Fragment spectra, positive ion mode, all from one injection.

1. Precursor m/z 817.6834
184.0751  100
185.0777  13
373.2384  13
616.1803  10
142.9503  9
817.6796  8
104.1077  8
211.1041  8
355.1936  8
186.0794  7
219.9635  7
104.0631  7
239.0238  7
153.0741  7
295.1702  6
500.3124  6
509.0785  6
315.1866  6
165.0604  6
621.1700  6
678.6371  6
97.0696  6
Tentatively the lipid PC O-38:2 (C46H90NO7P, [M+NH4]+). A better scan would help confirm this. RT 7.3 min.
Assigned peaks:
- m/z 104.1077 C5H14NO+
- m/z 184.0751 C12H10NO+
- m/z 295.1702 C20H23O2+
- m/z 678.6371 C43H84NO4+
- m/z 817.6796 precursor

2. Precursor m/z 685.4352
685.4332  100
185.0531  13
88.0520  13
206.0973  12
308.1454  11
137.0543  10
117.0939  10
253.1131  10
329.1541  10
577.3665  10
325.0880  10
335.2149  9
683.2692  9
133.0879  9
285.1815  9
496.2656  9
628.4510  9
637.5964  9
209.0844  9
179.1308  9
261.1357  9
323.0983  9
Ion formula probably C42H63NaO4P+. Another ion of the same compound would help confirm this. RT 10.4 min.

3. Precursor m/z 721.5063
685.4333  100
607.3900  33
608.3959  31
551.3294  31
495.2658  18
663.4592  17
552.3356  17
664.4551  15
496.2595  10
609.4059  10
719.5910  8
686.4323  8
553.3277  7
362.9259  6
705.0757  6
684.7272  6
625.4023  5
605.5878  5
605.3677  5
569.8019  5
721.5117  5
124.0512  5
Ion formula probably C44H70N2O4P+. Another ion of the same compound would help confirm this. RT 10.6 min.
Assigned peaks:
- m/z 495.2658 C30H40O4P+
- m/z 496.2595 C29H39NO4P+
- m/z 551.3294 C34H48O4P+
- m/z 552.3356 C34H49O4P+•
- m/z 607.3900 C38H56O4P+
- m/z 608.3959 C38H57O4P+•
- m/z 609.4059 C38H58O4P+
- m/z 721.5117 precursor

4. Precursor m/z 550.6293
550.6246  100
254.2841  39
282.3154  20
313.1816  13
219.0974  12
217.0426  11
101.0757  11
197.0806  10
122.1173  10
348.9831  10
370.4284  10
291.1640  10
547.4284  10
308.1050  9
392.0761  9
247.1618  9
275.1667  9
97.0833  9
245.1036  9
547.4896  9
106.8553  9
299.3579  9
Ion formula probably C38H80N+. A better scan would help confirm this. RT 11.2 min.

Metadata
Source: Mus musculus
Instrument: maXis
Study design: Metabolomes of organs from germ-free and specific pathogen free female mice were profiled to see how the microbiota shapes the chemistry of many body sites. Tissues were extracted with ethanol-water or methanol-water, with blanks and pooled mixes included.
Method: extraction methanol-water (1:1); C18 positive ESI
Sex: female
Genotype: germ free
Extract: methanol-water (1:1)
Health: healthy
Data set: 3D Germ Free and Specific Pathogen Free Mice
